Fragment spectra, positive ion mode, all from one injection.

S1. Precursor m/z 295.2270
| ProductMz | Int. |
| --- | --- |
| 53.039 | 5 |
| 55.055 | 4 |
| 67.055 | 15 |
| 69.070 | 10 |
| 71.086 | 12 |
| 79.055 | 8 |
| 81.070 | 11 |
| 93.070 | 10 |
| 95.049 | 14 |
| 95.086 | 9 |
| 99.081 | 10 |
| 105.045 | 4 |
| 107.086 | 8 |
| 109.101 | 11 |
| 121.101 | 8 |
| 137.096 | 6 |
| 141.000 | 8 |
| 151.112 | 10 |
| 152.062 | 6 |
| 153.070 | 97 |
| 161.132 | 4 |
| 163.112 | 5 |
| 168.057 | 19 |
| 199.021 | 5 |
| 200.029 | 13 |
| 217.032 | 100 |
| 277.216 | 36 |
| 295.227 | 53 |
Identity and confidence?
C18H31O3+; most likely C18H30O3 as [M+H]+. No structure assigned. Retention time: 6.0 min.

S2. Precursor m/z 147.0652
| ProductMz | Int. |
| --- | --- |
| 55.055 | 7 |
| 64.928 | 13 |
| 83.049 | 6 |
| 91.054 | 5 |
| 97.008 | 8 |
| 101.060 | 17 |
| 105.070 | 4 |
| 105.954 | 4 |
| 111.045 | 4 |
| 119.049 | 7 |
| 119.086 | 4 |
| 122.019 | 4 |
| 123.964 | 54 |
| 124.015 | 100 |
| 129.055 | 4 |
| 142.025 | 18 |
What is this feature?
Composition C6H11O4+; not identified further. Some main peaks are unassigned, so the spectrum may be mixed. Retention time: 6.0 min.

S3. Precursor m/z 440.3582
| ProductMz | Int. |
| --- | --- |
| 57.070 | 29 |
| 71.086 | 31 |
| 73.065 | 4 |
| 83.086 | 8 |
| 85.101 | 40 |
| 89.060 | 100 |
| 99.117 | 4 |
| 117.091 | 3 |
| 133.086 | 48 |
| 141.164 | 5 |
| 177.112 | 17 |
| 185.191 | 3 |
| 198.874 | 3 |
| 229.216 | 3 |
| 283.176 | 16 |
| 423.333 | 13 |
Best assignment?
Tentatively CCCCCCCCCCOCCOCCOCCOCCOCCOCCO or a related isomer (C22H46O7, [M+NH4]+). Estimated probability 0.64. Retention time: 6.1 min.
Peaks: 57.070 C4H9+; 71.086 C5H11+; 83.086 C6H11+; 85.101 C6H13+; 89.060 C4H9O2+; 99.117 C7H15+; 133.086 C6H13O3+; 141.164 C10H21+; 177.112 C8H17O4+; 283.176 C12H27O7+; 423.333 C22H47O7+ (loss of NH3)
Possible structures for C22H46O7 [M+NH4]+ (probability): CCCCCCCCCCOCCOCCOCCOCCOCCOCCO: 64%; CC(C)CCCCCCCOCCOCCOCCOCCOCCOCCO: 6%; none of these: 30%

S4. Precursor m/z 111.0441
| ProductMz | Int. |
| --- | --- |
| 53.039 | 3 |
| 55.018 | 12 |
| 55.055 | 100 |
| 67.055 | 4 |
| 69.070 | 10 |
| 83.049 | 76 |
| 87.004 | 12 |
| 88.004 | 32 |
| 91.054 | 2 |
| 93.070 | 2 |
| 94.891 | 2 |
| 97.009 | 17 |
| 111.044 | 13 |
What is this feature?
C6H7O2+; most likely C6H6O2 as [M+H]+. No structure assigned. Estimated probability 0.71. Retention time: 6.0 min.
Peaks: 55.018 C3H3O+ (loss of C3H4O); 55.055 C4H7+ (loss of C2O2); 67.055 C5H7+ (loss of CO2); 83.049 C5H7O+ (loss of CO); 111.044 C6H7O2+ precursor
Possible structures for C6H6O2 [M+H]+ (probability): 5-Methylfurfural, Cc1ccc(C=O)o1: 27%; Hydroquinone, Oc1ccc(O)cc1: 7%; 2H-pyran-4-carbaldehyde, O=CC1=CCOC=C1: 3%; none of these: 63%

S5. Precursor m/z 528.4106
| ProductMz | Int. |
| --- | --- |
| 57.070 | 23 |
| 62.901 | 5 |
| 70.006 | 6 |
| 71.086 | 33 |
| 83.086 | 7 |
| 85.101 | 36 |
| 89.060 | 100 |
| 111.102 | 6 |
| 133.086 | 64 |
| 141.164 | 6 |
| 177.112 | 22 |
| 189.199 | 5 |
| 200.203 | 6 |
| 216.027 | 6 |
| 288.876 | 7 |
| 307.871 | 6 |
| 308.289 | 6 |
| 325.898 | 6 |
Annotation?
Tentatively CCCCCCCCCCOCCOCCOCCOCCOCCOCCOCCOCCO or a related isomer (C26H54O9, [M+NH4]+). Estimated probability 0.69. Retention time: 6.1 min.
Peaks: 57.070 C4H9+; 71.086 C5H11+; 83.086 C6H11+; 85.101 C6H13+; 89.060 C4H9O2+; 133.086 C6H13O3+; 141.164 C10H21+; 177.112 C8H17O4+
Possible structures for C26H54O9 [M+NH4]+ (probability): CCCCCCCCCCOCCOCCOCCOCCOCCOCCOCCOCCO: 69%; none of these: 31%

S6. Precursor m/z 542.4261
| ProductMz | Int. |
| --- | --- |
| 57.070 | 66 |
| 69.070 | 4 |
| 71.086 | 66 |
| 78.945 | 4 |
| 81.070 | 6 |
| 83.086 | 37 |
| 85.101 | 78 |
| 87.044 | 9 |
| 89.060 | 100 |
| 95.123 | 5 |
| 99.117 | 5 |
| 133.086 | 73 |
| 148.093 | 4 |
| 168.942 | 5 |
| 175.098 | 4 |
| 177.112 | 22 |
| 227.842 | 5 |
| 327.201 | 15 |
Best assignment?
Tentatively CCCCCCCCCCCOCCOCCOCCOCCOCCOCCOCCOCCO or a related isomer (C27H56O9, [M+NH4]+). Likely class: Organooxygen compounds. Estimated probability 0.59. Retention time: 6.4 min.
Peaks: 57.070 C4H9+; 69.070 C5H9+; 71.086 C5H11+; 81.070 C6H9+; 83.086 C6H11+; 85.101 C6H13+; 87.044 C4H7O2+; 89.060 C4H9O2+; 99.117 C7H15+; 133.086 C6H13O3+; 177.112 C8H17O4+; 327.201 C14H31O8+
Possible structures for C27H56O9 [M+NH4]+ (probability): CCCCCCCCCCCOCCOCCOCCOCCOCCOCCOCCOCCO: 59%; none of these: 41%

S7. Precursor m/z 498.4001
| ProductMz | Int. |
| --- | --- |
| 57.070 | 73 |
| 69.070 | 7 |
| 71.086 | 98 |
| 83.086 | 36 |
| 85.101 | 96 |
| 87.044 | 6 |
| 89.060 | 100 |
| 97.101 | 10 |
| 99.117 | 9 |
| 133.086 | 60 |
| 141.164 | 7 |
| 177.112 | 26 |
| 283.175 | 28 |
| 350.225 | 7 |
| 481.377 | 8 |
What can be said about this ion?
Tentatively CCCCCCCCCCCOCCOCCOCCOCCOCCOCCOCCO or a related isomer (C25H52O8, [M+NH4]+). Estimated probability 0.52. Retention time: 6.4 min.
Peaks: 57.070 C4H9+; 69.070 C5H9+; 71.086 C5H11+; 83.086 C6H11+; 85.101 C6H13+; 87.044 C4H7O2+; 89.060 C4H9O2+; 97.101 C7H13+; 99.117 C7H15+; 133.086 C6H13O3+; 141.164 C10H21+; 177.112 C8H17O4+; 283.175 C12H27O7+
Possible structures for C25H52O8 [M+NH4]+ (probability): CCCCCCCCCCOCC(C)OCCOCCOCCOCCOCCOCCO: 30%; CCCCCCCCCCCOCCOCCOCCOCCOCCOCCOCCO: 12%; none of these: 58%

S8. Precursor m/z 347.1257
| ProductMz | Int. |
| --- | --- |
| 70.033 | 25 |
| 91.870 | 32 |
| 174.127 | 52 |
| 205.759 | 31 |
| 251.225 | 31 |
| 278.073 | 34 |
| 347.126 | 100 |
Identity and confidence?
Ion formula probably C20H20NaO4+. This scan alone may not settle the call. Retention time: 6.3 min.

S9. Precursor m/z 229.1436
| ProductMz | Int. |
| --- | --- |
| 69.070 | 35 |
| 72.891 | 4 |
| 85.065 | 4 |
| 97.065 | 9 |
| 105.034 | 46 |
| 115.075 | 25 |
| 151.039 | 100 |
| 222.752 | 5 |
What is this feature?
Ion formula probably C12H21O4+. Estimated probability 0.51. Retention time: 5.8 min.
Peaks: 69.070 C5H9+; 97.065 C6H9O+; 105.034 C7H5O+; 115.075 C6H11O2+
Possible structures for C12H20O4 [M+H]+ (probability): 1,8-dioxacyclotetradecane-2,9-dione, O=C1CCCCCOC(=O)CCCCCO1: 27%; none of these: 73%

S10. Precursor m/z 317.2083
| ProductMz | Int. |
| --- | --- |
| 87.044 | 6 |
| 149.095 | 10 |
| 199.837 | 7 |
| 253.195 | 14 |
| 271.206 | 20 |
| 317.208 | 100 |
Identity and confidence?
Composition C18H30NaO3+; not identified further. Another ion of the same compound would help confirm this. Retention time: 6.2 min.

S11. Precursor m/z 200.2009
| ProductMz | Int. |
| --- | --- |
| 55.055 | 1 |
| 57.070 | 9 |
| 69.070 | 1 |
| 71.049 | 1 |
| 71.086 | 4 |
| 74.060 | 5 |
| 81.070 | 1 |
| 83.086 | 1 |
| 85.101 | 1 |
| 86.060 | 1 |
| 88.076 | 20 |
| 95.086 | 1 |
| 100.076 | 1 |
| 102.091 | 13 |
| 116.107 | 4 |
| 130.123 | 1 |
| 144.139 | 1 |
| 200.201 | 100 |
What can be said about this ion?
[M+H]+ of C12H25NO; probably Dodecanamide, CCCCCCCCCCCC(N)=O or a near isomer. Estimated probability 0.76. Retention time: 6.0 min.
Peaks: 57.070 C4H9+; 69.070 C5H9+; 71.086 C5H11+; 74.060 C3H8NO+; 83.086 C6H11+; 88.076 C4H10NO+; 100.076 C5H10NO+; 102.091 C5H12NO+ (loss of C7H14); 116.107 C6H14NO+ (loss of C6H12); 130.123 C7H16NO+ (loss of C5H10); 200.201 C12H26NO+ precursor
Possible structures for C12H25NO [M+H]+ (probability): Dodecanamide, CCCCCCCCCCCC(N)=O: 76%; none of these: 24%

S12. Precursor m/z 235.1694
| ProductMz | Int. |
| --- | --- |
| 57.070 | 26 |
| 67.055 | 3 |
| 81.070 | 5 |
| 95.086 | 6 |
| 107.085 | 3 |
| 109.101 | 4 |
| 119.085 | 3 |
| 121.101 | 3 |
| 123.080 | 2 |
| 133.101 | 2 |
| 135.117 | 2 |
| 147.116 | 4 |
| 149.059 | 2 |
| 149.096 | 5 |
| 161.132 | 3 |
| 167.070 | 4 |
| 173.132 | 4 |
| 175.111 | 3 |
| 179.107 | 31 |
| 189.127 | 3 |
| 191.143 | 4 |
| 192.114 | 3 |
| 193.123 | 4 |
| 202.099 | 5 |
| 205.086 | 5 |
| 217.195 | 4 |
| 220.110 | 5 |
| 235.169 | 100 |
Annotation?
C15H23O2+; most likely C15H22O2 as [M+H]+. No structure assigned. Estimated probability 0.85. Retention time: 6.3 min.
Peaks: 57.070 C4H9+; 67.055 C5H7+; 81.070 C6H9+; 95.086 C7H11+; 107.085 C8H11+; 109.101 C8H13+; 119.085 C9H11+; 121.101 C9H13+; 123.080 C8H11O+; 133.101 C10H13+; 135.117 C10H15+; 147.116 C11H15+ (loss of C4H8O2); 149.059 C9H9O2+ (loss of C6H14); 149.096 C10H13O+ (loss of C5H10O); 161.132 C12H17+ (loss of C3H6O2); 173.132 C13H17+ (loss of C2H6O2); 175.111 C12H15O+ (loss of C3H8O); 179.107 C11H15O2+ (loss of C4H8); 189.127 C13H17O+ (loss of C2H6O); 191.143 C13H19O+ (loss of C2H4O); 193.123 C12H17O2+ (loss of C3H6); 235.169 C15H23O2+ precursor
Possible structures for C15H22O2 [M+H]+ (probability): 3,5-Ditert-butyl-4-hydroxybenzaldehyde, CC(C)(C)c1cc(C=O)cc(C(C)(C)C)c1O: 46%; 3,5-Di-tert-butylsalicylaldehyde, CC(C)(C)c1cc(C=O)c(O)c(C(C)(C)C)c1: 12%; Petasol, C=C(C)C1CC2(C)C(=CC1=O)CCC(O)C2C: 5%; none of these: 37%

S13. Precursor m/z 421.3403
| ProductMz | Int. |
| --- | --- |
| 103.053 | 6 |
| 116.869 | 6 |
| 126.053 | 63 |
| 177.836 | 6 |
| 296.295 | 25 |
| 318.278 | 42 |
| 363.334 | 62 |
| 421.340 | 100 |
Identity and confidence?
[M+Na]+ of C23H46N2O3; probably pendecamaine, CCCCCCCCCCCCCCCC(=O)NCCC[N+](C)(C)CC(=O)[O-] or a near isomer. Estimated probability 0.78. Retention time: 6.3 min.
Peaks: 126.053 C4H9NNaO2+; 296.295 C19H38NO+; 318.278 C19H37NNaO+; 363.334 C21H44N2NaO+ (loss of C2H2O2); 421.340 C23H46N2NaO3+ precursor
Possible structures for C23H46N2O3 [M+Na]+ (probability): pendecamaine, CCCCCCCCCCCCCCCC(=O)NCCC[N+](C)(C)CC(=O)[O-]: 78%; none of these: 22%

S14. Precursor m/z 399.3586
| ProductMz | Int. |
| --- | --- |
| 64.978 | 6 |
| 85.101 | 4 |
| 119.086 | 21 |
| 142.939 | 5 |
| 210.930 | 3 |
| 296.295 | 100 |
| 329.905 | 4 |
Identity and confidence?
Tentatively pendecamaine, CCCCCCCCCCCCCCCC(=O)NCCC[N+](C)(C)CC(=O)[O-] or a related isomer (C23H46N2O3, [M+H]+). Estimated probability 0.53. Retention time: 6.3 min.
Peaks: 85.101 C6H13+; 119.086 C9H11+; 296.295 C19H38NO+
Possible structures for C23H46N2O3 [M+H]+ (probability): pendecamaine, CCCCCCCCCCCCCCCC(=O)NCCC[N+](C)(C)CC(=O)[O-]: 53%; none of these: 47%

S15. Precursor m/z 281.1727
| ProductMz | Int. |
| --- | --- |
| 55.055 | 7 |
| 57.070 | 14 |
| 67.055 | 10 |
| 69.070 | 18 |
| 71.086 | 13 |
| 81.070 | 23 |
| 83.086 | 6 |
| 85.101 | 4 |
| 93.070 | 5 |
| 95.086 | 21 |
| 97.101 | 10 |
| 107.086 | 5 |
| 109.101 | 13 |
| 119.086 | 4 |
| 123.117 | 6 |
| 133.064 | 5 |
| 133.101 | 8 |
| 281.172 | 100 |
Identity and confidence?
Ion formula probably C14H26NaO4+. Estimated probability 0.76. Retention time: 6.0 min.
Peaks: 55.055 C4H7+; 57.070 C4H9+; 67.055 C5H7+; 69.070 C5H9+; 71.086 C5H11+; 81.070 C6H9+; 83.086 C6H11+; 85.101 C6H13+; 93.070 C7H9+; 95.086 C7H11+; 97.101 C7H13+; 107.086 C8H11+; 109.101 C8H13+; 119.086 C9H11+; 123.117 C9H15+; 133.064 C9H9O+; 133.101 C10H13+; 281.172 C14H26NaO4+ precursor

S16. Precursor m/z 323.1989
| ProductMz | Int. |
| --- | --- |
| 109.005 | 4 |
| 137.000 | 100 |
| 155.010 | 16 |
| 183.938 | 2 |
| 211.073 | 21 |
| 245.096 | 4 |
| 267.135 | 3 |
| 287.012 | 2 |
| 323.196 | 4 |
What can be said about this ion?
[M+H]+ of C15H31O5P, probably butyl 3-dibutoxyphosphorylpropanoate, CCCCOC(=O)CCP(=O)(OCCCC)OCCCC. Estimated probability 0.72. Retention time: 6.2 min.
Peaks: 137.000 C3H6O4P+; 155.010 C3H8O5P+; 211.073 C7H16O5P+; 323.196 C15H32O5P+ precursor
Possible structures for C15H31O5P [M+H]+ (probability): butyl 3-dibutoxyphosphorylpropanoate, CCCCOC(=O)CCP(=O)(OCCCC)OCCCC: 72%; none of these: 28%

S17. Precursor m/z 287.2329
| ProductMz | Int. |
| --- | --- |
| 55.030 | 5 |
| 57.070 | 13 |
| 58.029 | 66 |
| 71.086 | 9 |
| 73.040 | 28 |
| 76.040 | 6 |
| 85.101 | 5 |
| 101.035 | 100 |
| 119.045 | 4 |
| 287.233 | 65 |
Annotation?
C15H31N2O3+; most likely C15H30N2O3 as [M+H]+. No structure assigned. Estimated probability 0.78. Retention time: 6.1 min.
Peaks: 55.030 C2H3N2+; 57.070 C4H9+; 58.029 C2H4NO+; 71.086 C5H11+; 73.040 C2H5N2O+; 76.040 C2H6NO2+; 85.101 C6H13+; 101.035 C3H5N2O2+; 287.233 C15H31N2O3+ precursor

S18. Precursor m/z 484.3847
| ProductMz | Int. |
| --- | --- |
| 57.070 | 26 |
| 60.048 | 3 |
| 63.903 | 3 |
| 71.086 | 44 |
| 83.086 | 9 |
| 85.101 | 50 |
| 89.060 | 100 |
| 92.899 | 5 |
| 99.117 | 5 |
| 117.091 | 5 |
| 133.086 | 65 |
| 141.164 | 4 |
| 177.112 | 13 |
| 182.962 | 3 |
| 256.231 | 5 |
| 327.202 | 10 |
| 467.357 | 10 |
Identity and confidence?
Tentatively CCCCCCCCCCOCCOCCOCCOCCOCCOCCOCCO or a related isomer (C24H50O8, [M+NH4]+). Likely class: Organooxygen compounds. Estimated probability 0.66. Retention time: 6.1 min.
Peaks: 57.070 C4H9+; 71.086 C5H11+; 83.086 C6H11+; 85.101 C6H13+; 89.060 C4H9O2+; 99.117 C7H15+; 117.091 C6H13O2+; 133.086 C6H13O3+; 141.164 C10H21+; 177.112 C8H17O4+; 327.202 C14H31O8+; 467.357 C24H51O8+ (loss of NH3)
Possible structures for C24H50O8 [M+NH4]+ (probability): CCCCCCCCCCOCCOCCOCCOCCOCCOCCOCCO: 66%; none of these: 34%

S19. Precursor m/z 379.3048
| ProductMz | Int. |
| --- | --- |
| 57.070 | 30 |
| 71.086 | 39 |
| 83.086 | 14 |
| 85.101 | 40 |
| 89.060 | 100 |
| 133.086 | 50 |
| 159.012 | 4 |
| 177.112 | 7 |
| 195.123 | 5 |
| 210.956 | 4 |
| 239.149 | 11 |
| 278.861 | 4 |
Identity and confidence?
Tentatively 2-[2-[2-[2-(2-decoxyethoxy)ethoxy]ethoxy]ethoxy]ethanol, CCCCCCCCCCOCCOCCOCCOCCOCCO or a related isomer (C20H42O6, [M+H]+). Estimated probability 0.62. Retention time: 6.1 min.
Peaks: 57.070 C4H9+; 71.086 C5H11+; 83.086 C6H11+; 85.101 C6H13+; 89.060 C4H9O2+; 133.086 C6H13O3+; 177.112 C8H17O4+; 195.123 C8H19O5+; 239.149 C10H23O6+
Possible structures for C20H42O6 [M+H]+ (probability): 2-[2-[2-[2-(2-decoxyethoxy)ethoxy]ethoxy]ethoxy]ethanol, CCCCCCCCCCOCCOCCOCCOCCOCCO: 62%; CCCCCCC(C)CCOCCOCCOCCOCCOCCO: 3%; none of these: 35%

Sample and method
Source given for the study: environmental samples
Mass spectrometer: Q Exactive
Study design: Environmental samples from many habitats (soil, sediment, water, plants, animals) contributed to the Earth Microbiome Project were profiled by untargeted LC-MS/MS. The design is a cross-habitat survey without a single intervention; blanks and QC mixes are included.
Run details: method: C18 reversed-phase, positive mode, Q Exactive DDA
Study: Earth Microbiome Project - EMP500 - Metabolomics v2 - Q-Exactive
